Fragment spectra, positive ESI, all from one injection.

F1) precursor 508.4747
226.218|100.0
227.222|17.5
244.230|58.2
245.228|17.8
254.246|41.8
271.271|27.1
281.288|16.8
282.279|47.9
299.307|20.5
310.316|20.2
Composition C32H62NO3+; not identified further. A better scan would help confirm this. Retention time: 423 s.

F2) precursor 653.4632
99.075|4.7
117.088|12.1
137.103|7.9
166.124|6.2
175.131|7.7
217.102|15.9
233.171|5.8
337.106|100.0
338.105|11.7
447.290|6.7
Ion formula probably C37H65O9+. This ion alone may not settle the call. Retention time: 344 s.

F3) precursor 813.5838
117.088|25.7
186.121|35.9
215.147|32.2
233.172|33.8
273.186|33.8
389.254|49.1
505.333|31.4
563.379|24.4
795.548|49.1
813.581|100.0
Ion formula probably C47H83NaO7P+. This ion alone may not settle the call. Retention time: 382 s.

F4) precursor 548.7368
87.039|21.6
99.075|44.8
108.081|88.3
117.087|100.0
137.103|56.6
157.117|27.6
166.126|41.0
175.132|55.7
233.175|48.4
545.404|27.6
Small ions: 108.081 C7H10N+. No formula scored well. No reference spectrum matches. Retention time: 393 s.

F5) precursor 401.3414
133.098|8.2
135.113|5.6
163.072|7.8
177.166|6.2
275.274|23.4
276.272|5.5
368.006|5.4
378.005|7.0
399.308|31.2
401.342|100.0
Ion formula probably C27H45O2+. Retention time: 363 s.

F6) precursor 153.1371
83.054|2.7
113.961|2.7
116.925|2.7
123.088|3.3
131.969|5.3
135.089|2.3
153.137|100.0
Ion formula probably C9H17N2+. A better scan would help confirm this. Retention time: 451 s.

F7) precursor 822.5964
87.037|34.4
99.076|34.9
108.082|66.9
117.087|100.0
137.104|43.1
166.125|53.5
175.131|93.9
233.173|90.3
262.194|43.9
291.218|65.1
Small ions: 108.082 C7H10N+. No formula scored well. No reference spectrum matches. Retention time: 390 s.

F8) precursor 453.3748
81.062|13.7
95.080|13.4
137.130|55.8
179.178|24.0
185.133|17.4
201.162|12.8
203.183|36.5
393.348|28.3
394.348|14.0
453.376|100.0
Composition C31H49O2+; not identified further. A better scan would help confirm this. Retention time: 383 s.

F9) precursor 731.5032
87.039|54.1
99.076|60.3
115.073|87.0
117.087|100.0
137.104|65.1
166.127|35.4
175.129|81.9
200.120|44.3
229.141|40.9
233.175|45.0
Ion formula probably C41H73NaO7P+. This ion alone may not settle the call. Some main peaks are unassigned, so the spectrum may be mixed. Retention time: 367 s.

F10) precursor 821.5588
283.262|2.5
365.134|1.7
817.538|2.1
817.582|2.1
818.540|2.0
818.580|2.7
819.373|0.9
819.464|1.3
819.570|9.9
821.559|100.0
Ion formula probably C41H82NaO14+. This ion alone may not settle the call. Retention time: 336 s.

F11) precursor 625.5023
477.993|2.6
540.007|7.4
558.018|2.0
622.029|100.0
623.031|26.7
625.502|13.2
Ion formula probably C35H70NaO7+. This ion alone may not settle the call. Some main peaks are unassigned, so the spectrum may be mixed. Retention time: 415 s.

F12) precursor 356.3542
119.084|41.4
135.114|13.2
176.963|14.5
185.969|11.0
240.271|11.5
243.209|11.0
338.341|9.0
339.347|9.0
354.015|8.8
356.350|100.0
Ion formula probably C22H46NO2+. A better scan would help confirm this. Retention time: 358 s.

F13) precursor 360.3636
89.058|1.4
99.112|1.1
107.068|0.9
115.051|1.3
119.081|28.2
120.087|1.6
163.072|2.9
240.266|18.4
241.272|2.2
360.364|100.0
Composition C25H46N+; not identified further. A better scan would help confirm this. Retention time: 333 s.

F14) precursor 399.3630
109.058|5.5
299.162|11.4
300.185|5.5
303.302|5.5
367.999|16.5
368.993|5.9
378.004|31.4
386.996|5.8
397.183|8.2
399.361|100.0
Ion formula probably C28H47O+. A better scan would help confirm this. Retention time: 418 s.

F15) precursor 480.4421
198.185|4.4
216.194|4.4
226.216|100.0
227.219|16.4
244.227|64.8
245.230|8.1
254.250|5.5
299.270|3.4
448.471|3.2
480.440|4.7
Ion formula probably C30H58NO3+. A better scan would help confirm this. (p = 0.74). Retention time: 397 s.
Annotated peaks: m/z 480.440 C30H58NO3+ (precursor) | m/z 244.227 C14H30NO2+ | m/z 226.216 C14H28NO+ | m/z 216.194 C12H26NO2+ | m/z 198.185 C12H24NO+

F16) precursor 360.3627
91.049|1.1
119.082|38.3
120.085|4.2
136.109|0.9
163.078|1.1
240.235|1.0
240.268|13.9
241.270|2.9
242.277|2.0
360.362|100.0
Ion formula probably C25H46N+. A better scan would help confirm this. Retention time: 361 s.

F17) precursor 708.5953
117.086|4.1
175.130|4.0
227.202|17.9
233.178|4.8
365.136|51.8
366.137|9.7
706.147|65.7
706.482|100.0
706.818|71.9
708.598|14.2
Ion formula probably C39H82NO9+. Some main peaks are unassigned, so the spectrum may be mixed. Retention time: 409 s.

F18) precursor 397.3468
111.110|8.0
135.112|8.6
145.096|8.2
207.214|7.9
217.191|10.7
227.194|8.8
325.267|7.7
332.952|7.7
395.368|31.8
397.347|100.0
Ion formula probably C28H45O+. A better scan would help confirm this. Retention time: 407 s.

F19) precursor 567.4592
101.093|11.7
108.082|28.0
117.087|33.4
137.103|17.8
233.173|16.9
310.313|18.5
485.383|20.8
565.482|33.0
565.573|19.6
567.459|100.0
Small ions: 108.082 C7H10N+. No formula scored well. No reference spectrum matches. Retention time: 408 s.

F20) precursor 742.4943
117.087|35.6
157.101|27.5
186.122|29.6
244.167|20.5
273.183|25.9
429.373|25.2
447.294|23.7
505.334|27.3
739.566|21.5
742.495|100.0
Small ions: 157.101 C12H13+. No formula scored well. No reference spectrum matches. Retention time: 367 s.

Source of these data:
Source: Homo sapiens
Acquired on: maXis
Material: skin
Clinical group: healthy
Dataset: DrugMetabolism
Keywords: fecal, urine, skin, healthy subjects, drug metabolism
